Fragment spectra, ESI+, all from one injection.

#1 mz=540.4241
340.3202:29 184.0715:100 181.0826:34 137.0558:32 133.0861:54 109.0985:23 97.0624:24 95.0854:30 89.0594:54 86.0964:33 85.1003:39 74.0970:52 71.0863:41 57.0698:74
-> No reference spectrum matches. Formula: undetermined. Fragments with one fitting formula: 133.0861 C6H13O3+, 95.0854 C7H11+, 89.0594 C4H9O2+, 86.0964 C5H12N+, 85.1003 C6H13+, 74.0970 C4H12N+, 71.0863 C5H11+, 57.0698 C4H9+. Commonly read as 133.0861 (polyethylene glycol unit), 89.0594 (polyethylene glycol unit), though other structures fit. Eluted at 16.6 min.

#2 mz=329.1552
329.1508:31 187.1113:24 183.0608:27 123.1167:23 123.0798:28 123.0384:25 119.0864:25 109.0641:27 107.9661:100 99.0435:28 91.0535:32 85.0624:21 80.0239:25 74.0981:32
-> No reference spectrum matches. Formula: undetermined. Fragments with one fitting formula: 123.1167 C9H15+, 91.0535 C7H7+. Commonly read as 91.0535 (benzyl or tropylium), though other structures fit. Eluted at 16.6 min.

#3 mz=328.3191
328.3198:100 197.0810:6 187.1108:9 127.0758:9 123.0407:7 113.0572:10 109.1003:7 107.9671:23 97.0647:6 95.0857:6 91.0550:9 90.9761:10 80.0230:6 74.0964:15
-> Ion formula probably C20H42NO2+. Eluted at 16.6 min.

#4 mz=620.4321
277.2158:52[C18H29O2+] 209.0761:27 197.0773:24 184.0763:24[C12H10NO+] 177.1115:44[C8H17O4+] 167.1051:25[C10H15O2+] 165.0941:25 133.0853:100[C6H13O3+] 131.0720:31 122.0970:54 121.0614:28 89.0589:91[C4H9O2+] 74.0961:37 57.0690:69[C4H9+]
-> Ion formula probably C32H62NO10+. Class: Phenol ethers. (p = 0.82). Eluted at 16.7 min.

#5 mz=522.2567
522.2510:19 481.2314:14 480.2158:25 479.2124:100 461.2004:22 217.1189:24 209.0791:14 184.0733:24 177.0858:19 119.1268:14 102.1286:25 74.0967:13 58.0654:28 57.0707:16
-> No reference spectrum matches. Formula: undetermined. Fragments with one fitting formula: 74.0967 C4H12N+, 58.0654 C3H8N+, 57.0707 C4H9+. Eluted at 16.8 min.

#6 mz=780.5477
780.5476:17[C42H80NNaO8P+ (precursor)] 722.4786:11[C39H72NaO8P+•] 721.4771:12[C39H71NaO8P+] 598.4857:4 597.4802:12 575.4977:5 185.0769:5 184.0723:100 146.9800:26 122.0964:9[C8H12N+] 118.1228:4[C6H16NO+] 102.1284:6[C6H16N+] 86.0962:9[C5H12N+]
-> Ion formula probably C42H80NNaO8P+. Class: Glycerophospholipids. (p = 0.62). Eluted at 16.8 min.

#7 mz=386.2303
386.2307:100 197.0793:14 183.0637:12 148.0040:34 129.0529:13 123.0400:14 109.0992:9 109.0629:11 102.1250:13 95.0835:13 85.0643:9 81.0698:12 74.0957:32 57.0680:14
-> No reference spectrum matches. Formula: undetermined. Fragments with one fitting formula: 81.0698 C6H9+, 74.0957 C4H12N+. Eluted at 16.9 min.

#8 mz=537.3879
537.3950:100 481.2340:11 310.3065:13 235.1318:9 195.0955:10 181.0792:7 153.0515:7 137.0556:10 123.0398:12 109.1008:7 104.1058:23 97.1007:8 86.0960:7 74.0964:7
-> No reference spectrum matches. Formula: undetermined. Fragments with one fitting formula: 109.1008 C8H13+, 104.1058 C5H14NO+, 97.1007 C7H13+, 86.0960 C5H12N+, 74.0964 C4H12N+. Commonly read as 104.1058 (choline), 86.0960 (leucine or isoleucine immonium), though other structures fit. Eluted at 16.9 min.

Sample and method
Source given for the study: Homo sapiens
Acquired on: 6545 Q-TOF LC/MS
Title: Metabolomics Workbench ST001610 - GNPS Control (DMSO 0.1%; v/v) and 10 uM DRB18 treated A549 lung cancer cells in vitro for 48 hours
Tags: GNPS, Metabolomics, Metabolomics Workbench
